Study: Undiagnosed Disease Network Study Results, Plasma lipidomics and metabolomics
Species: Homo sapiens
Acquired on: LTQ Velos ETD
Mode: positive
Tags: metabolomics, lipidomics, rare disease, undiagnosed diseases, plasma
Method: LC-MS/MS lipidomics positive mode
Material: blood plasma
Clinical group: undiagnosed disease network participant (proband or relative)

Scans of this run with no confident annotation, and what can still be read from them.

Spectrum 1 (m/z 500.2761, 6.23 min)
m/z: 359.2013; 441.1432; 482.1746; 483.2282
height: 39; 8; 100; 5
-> Ion formula C25H43NO7P+; adduct and structure open. A better scan would help confirm this. Some main peaks are unassigned, so the spectrum may be mixed.

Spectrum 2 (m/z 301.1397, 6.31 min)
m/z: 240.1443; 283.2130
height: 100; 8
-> Ion formula C16H22NaO4+; adduct and structure open. This ion alone may not settle the call.

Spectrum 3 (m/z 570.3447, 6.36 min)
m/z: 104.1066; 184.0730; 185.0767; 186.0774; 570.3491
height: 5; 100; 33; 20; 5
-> Likely the lipid LPC 22:6 (C30H50NO7P, [M+H]+). What was isolated is the M+2 isotope of that ion.

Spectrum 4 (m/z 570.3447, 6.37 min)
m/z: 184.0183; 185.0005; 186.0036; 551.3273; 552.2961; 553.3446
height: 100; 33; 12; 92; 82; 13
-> Best ion formula, uncertain: C30H51NO7P+. What was isolated is the M+2 isotope of that ion.

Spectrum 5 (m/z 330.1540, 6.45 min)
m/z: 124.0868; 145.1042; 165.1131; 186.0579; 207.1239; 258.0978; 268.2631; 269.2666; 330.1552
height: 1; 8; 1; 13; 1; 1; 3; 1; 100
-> Ranked ion formulas (unconfirmed): C16H28NO2S2+ 0.72. Top candidate: [M+H]+ of C16H27NO2S2. If C16H28NO2S2+: fragments: 258.0978 C12H20NOS2+, 207.1239 C10H23S2+, 186.0579 C8H12NO2S+, 145.1042 C8H17S+.

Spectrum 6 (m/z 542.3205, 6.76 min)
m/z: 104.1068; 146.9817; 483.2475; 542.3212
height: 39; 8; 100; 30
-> C26H50NNaO7P+; most likely C26H50NO7P as [M+Na]+. No structure assigned.
Peak assignments: m/z 104.1068 C5H14NO+; m/z 146.9817 C2H5NaO4P+; m/z 483.2475 C23H41NaO7P+ (C3H9N lost); m/z 542.3212 C26H50NNaO7P+ precursor

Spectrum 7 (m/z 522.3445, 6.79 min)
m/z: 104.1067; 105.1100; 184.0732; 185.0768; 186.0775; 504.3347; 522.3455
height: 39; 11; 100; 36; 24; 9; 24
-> Tentatively the lipid LPC 18:2 (C26H50NO7P, [M+H]+). What was isolated is the M+2 isotope of that ion.

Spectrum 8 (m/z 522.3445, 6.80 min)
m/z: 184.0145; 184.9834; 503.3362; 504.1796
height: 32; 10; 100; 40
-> Tentatively the lipid LPC 18:2 (C26H50NO7P, [M+H]+). What was isolated is the M+2 isotope of that ion.

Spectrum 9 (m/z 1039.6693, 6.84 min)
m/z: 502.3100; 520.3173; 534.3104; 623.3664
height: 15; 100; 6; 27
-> Best ion formula, uncertain: C52H101N2O14P2+. A better scan would help confirm this. Some main peaks are unassigned, so the spectrum may be mixed.

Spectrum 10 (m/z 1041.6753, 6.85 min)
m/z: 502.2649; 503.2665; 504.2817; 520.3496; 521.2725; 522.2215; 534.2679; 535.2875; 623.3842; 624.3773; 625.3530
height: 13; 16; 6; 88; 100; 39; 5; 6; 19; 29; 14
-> Best ion formula, uncertain: C52H101N2O14P2+. What was isolated is the M+2 isotope of that ion.

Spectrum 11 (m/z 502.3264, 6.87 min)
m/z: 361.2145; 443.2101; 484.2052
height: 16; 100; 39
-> Best ion formula, uncertain: C26H49NO6P+. A better scan would help confirm this.

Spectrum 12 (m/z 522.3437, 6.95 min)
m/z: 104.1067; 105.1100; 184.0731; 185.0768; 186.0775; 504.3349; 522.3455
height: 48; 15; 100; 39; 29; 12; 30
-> Losses from the precursor: H2O to 504.3349. Fragments with one fitting formula: 104.1067 C5H14NO+.

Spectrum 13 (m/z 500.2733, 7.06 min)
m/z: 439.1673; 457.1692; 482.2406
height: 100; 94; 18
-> Ion formula C23H44NNaO7P+; adduct and structure open. A better scan would help confirm this. Some main peaks are unassigned, so the spectrum may be mixed.

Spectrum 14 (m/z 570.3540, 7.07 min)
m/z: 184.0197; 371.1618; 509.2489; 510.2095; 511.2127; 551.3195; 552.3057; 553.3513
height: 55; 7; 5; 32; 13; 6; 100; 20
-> Best ion formula, uncertain: C30H53NO7P+. A better scan would help confirm this. Some main peaks are unassigned, so the spectrum may be mixed.

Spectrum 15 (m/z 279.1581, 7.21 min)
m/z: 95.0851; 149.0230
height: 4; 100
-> [M+H]+ of C16H22O4; a weak lead is Dibutyl phthalate, CCCCOC(=O)c1ccccc1C(=O)OCCCC or something close to it. Likely class: Benzene and substituted derivatives.
Possible structures for C16H22O4 [M+H]+ (probability): Dibutyl phthalate, CCCCOC(=O)c1ccccc1C(=O)OCCCC 0.52; Diisobutyl phthalate, CC(C)COC(=O)c1ccccc1C(=O)OCC(C)C 0.07; MEHP, CCCCC(CC)COC(=O)c1ccccc1C(=O)O 0.05; other 0.36
Peak assignments: m/z 95.0851 C7H11+; m/z 149.0230 C8H5O3+
